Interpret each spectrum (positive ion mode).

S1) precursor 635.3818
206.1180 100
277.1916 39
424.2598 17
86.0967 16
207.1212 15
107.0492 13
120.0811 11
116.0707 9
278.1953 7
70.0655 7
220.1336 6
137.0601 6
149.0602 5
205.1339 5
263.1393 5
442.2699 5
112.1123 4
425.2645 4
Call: By mass alone: 137.0601 C8H9O2+, 120.0811 C8H10N+, 116.0707 C5H10NO2+, 107.0492 C7H7O+, 86.0967 C5H12N+, 70.0655 C4H8N+. Commonly read as 86.0967 (leucine or isoleucine immonium), though other structures fit. Formula: undetermined. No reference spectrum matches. RT 199 s.

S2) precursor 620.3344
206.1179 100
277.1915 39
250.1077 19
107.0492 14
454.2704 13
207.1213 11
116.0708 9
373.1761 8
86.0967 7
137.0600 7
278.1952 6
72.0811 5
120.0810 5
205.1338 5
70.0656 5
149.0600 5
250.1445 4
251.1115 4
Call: Tentative composition C35H46N3O7+. This scan alone may not settle the call. (p = 0.71). RT 199 s.
Peaks:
- m/z 70.0656 C4H8N+
- m/z 72.0811 C4H10N+
- m/z 86.0967 C5H12N+
- m/z 107.0492 C7H7O+
- m/z 116.0708 C5H10NO2+
- m/z 120.0810 C8H10N+
- m/z 137.0600 C8H9O2+
- m/z 149.0600 C9H9O2+
- m/z 205.1338 C12H17N2O+
- m/z 206.1179 C12H16NO2+
- m/z 250.1077 C13H16NO4+
- m/z 250.1445 C14H20NO3+
- m/z 277.1915 C16H25N2O2+
- m/z 373.1761 C20H25N2O5+
- m/z 454.2704 C26H36N3O4+

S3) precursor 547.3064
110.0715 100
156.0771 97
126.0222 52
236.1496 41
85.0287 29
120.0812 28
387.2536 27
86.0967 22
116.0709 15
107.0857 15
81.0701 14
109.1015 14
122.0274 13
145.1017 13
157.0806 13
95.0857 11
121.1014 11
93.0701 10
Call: Ion C26H47N2O8S+, likely [M+NH4]+ of C26H43NO8S; structure open. This scan alone may not settle the call. (p = 0.77). RT 199 s.
Peaks:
- m/z 81.0701 C6H9+
- m/z 85.0287 C4H5O2+
- m/z 86.0967 C5H12N+
- m/z 93.0701 C7H9+
- m/z 95.0857 C7H11+
- m/z 107.0857 C8H11+
- m/z 109.1015 C8H13+
- m/z 116.0709 C5H10NO2+
- m/z 120.0812 C8H10N+
- m/z 122.0274 C3H8NO2S+
- m/z 126.0222 C2H8NO3S+
- m/z 145.1017 C11H13+
- m/z 236.1496 C10H22NO5+
- m/z 387.2536 C24H35O4+

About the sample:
Species: Mus musculus
MS platform: Q Exactive
Study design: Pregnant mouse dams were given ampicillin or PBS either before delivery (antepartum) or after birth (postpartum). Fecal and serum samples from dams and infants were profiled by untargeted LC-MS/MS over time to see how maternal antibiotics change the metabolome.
Sample metadata: method: C18 positive mode DDA Q Exactive; material: feces
Data set: Maternal Infant Mouse Antibiotics
